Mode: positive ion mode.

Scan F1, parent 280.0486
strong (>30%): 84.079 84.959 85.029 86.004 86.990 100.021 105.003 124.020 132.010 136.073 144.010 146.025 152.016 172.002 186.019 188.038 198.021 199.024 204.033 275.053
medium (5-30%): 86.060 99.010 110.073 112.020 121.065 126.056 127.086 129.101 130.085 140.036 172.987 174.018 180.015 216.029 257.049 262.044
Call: Best ion formula, uncertain: C9H14NO7S+. This scan alone may not settle the call. RT 59 s.

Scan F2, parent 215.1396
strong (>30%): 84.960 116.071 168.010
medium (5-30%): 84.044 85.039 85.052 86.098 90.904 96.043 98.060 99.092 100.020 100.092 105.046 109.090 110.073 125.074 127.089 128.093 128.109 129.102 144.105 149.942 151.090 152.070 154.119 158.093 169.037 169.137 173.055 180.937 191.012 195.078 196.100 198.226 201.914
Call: C10H19N2O3+; most likely C10H18N2O3 as [M+H]+. No structure assigned. Some main peaks are unassigned, so the spectrum may be mixed. RT 65 s.

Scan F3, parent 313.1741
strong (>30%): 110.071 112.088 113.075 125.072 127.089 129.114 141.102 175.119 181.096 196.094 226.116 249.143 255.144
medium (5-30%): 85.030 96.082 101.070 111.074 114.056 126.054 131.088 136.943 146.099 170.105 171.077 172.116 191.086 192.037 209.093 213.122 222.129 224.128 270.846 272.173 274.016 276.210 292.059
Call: By mass alone: 114.056 C5H8NO2+, 101.070 C4H9N2O+, 96.082 C6H10N+. RT 62 s.

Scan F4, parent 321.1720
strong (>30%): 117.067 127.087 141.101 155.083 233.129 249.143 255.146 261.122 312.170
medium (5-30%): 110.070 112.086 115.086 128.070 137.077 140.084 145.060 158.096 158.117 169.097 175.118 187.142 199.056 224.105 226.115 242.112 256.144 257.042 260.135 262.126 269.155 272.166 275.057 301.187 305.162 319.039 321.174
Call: By mass alone: 158.096 C11H12N+, 115.086 C5H11N2O+. RT 57 s.

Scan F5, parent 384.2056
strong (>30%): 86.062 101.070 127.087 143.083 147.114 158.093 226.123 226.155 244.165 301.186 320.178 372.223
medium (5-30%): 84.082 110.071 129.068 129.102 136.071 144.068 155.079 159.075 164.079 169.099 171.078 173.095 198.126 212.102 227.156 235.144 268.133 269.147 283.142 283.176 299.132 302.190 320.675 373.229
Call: By mass alone: 127.087 C6H11N2O+, 110.071 C5H8N3+, 84.082 C5H10N+. Often a marker: 110.071 (histidine immonium), 84.082 (lysine or pipecolate immonium); isomers are possible. RT 65 s.

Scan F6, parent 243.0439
strong (>30%): 179.028 [C8H7N2OS+] 197.037 [C8H9N2O2S+]
medium (5-30%): 84.043 116.070 198.039 198.124 225.031 243.042 [C9H11N2O4S+ precursor]
weak (<5%): 84.081 86.096 87.031 88.040 95.059 98.096 98.935 100.112 110.069 120.012 120.080 132.066 134.059 138.129 141.069 154.062 155.064 157.058 166.029 181.045 182.937 183.071 195.078 196.989 197.102 198.145 200.128 241.135
Call: Best ion formula, uncertain: C9H11N2O4S+. RT 59 s.

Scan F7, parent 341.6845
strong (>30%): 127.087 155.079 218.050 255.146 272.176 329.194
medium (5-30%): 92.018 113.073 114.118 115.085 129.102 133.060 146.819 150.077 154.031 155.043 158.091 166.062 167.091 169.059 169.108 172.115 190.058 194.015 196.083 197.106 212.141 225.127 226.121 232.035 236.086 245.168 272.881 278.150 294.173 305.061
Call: By mass alone: 127.087 C6H11N2O+. RT 62 s.

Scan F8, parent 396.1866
strong (>30%): 200.128 [C10H18NO3+] 228.123 [C11H18NO4+] 246.134 [C11H20NO5+]
medium (5-30%): 86.097 [C5H12N+] 131.059 164.105 182.119 [C10H16NO2+] 190.069 201.131 210.115 218.139 [C10H20NO4+] 247.137 332.169 378.173
weak (<5%): 84.082 87.032 97.029 98.097 108.045 113.047 114.052 115.038 128.107 [C7H14NO+] 132.101 153.069 155.080 157.105 166.051 191.076 229.121 263.105
Call: C16H30NO10+; most likely C16H29NO10 as [M+H]+. No structure assigned. RT 57 s.

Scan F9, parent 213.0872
strong (>30%): 125.071 [C6H9N2O+]
medium (5-30%): 84.082 99.094 116.072 [C5H10NO2+] 126.073 129.101 144.104 153.065 168.013 195.075
weak (<5%): 82.073 83.061 84.960 86.094 91.053 102.057 105.000 108.080 110.069 112.039 113.094 114.036 127.088 130.073 136.892 144.083 146.060 150.052 154.075 160.045 169.073 172.082 184.888 189.094 195.106 196.083
Call: Best ion formula, uncertain: C9H13N2O4+. RT 62 s.
Ranked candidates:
  Aspartyl-proline, NC(CC(=O)O)C(=O)N1CCCC1C(=O)O as [M+H-H2O]+ 0.09
  CC(=O)NC(Cc1cc(C)on1)C(=O)O as [M+H]+ (in silico) 0.07
  other 0.84

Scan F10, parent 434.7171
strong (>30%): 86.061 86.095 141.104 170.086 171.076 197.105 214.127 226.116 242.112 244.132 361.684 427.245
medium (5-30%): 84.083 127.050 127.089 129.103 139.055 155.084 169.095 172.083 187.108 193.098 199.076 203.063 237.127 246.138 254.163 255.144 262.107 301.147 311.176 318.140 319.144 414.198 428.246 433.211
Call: By mass alone: 171.076 C7H11N2O3+, 129.103 C6H13N2O+, 127.050 C5H7N2O2+, 86.061 C4H8NO+. RT 61 s.

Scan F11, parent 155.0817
strong (>30%): 82.066 [C5H8N+] 155.082 [C7H11N2O2+ precursor]
medium (5-30%): 85.040 [C3H5N2O+] 98.062 99.092 [C5H11N2+] 127.087 [C6H11N2O+]
weak (<5%): 78.955 78.997 83.013 83.071 96.080 97.029 98.973 106.996 109.074 110.058 112.072 118.926 119.061 128.039 128.089 129.091 132.997 136.035 138.056 153.044
Call: Composition C7H11N2O2+; not identified further. This scan alone may not settle the call. RT 56 s.
Ranked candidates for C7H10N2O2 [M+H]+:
  Cyclo-prolylglycine, O=C1NCC(=O)N2CCCC12 0.21
  3-propan-2-ylidenepiperazine-2,5-dione, CC(C)=C1NC(=O)CNC1=O 0.07
  3-prop-2-enylpiperazine-2,5-dione, C=CCC1NC(=O)CNC1=O 0.04
  other 0.68

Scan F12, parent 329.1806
strong (>30%): 84.081 [C5H10N+] 110.070 [C5H8N3+] 127.087 [C6H11N2O+] 155.079
medium (5-30%): 81.046 86.062 86.096 [C5H12N+] 100.080 114.054 118.065 [C8H8N+] 128.090 129.101 139.087 [C7H11N2O+] 143.081 [C6H11N2O2+] 143.117 [C7H15N2O+] 148.050 [C7H6N3O+] 150.090 [C7H10N4+•] 153.072 154.084 154.949 156.084 164.087 165.052 [C4H9N2O5+] 165.110 171.077 [C7H11N2O3+] 181.043 200.136 206.098 226.154 237.095 239.113 [C10H15N4O3+] 273.124 291.037 299.020 313.087 313.171
Call: Best ion formula, uncertain: C14H25N4O5+. This scan alone may not settle the call. RT 64 s.

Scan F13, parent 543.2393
strong (>30%): 171.076 187.108 [C8H15N2O3+] 357.178
medium (5-30%): 86.059 127.088 136.064 [C7H8N2O+•] 155.080 [C5H9N5O+•] 173.089 174.092 181.065 [C13H9O+] 184.109 190.052 202.002 217.121 225.081 225.136 226.120 226.942 227.101 236.104 [C11H14N3O3+] 244.094 [C9H14N3O5+] 244.131 245.134 268.140 282.124 [C16H16N3O2+] 311.173 318.133 [C17H20NO5+] 358.136 [C13H20N5O7+] 358.179 358.211 366.941 368.167 [C13H26N3O9+] 415.180 [C12H27N6O10+] 428.195 [C21H26N5O5+] 431.197 469.284
Call: C22H35N6O10+; most likely C22H34N6O10 as [M+H]+. No structure assigned. This scan alone may not settle the call. RT 64 s.

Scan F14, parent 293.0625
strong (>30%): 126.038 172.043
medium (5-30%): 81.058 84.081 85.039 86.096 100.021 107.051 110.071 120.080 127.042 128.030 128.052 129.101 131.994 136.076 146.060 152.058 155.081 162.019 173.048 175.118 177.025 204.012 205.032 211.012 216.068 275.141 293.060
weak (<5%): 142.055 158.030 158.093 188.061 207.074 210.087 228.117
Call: By mass alone: 86.096 C5H12N+, 85.039 C3H5N2O+, 84.081 C5H10N+. Candidate ion formulas, none certain: C10H17N2O4S2+, score 0.08. RT 59 s.

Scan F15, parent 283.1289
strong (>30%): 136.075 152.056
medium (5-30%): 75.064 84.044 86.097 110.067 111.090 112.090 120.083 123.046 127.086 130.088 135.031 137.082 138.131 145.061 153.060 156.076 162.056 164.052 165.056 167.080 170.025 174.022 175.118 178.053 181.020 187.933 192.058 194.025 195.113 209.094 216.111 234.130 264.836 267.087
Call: Composition C13H19N2O5+; not identified further. This scan alone may not settle the call. RT 64 s.

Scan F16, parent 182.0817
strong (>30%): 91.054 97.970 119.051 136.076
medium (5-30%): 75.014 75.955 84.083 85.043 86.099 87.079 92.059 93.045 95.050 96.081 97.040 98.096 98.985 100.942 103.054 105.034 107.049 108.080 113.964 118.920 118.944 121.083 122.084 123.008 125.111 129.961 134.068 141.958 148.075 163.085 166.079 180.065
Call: C9H12NO3+; most likely C9H11NO3 as [M+H]+. No structure assigned. RT 61 s.

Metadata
Source given for the study: multiple bacteria species
Mass spectrometer: maXis
Material: bacterial culture
Time: 72 h anaerobic incubation
Strain: Phascolarctobacterium sp. 3_1_syn4
Medium: fecal culture medium with bile salts
Extract: methanol
Method: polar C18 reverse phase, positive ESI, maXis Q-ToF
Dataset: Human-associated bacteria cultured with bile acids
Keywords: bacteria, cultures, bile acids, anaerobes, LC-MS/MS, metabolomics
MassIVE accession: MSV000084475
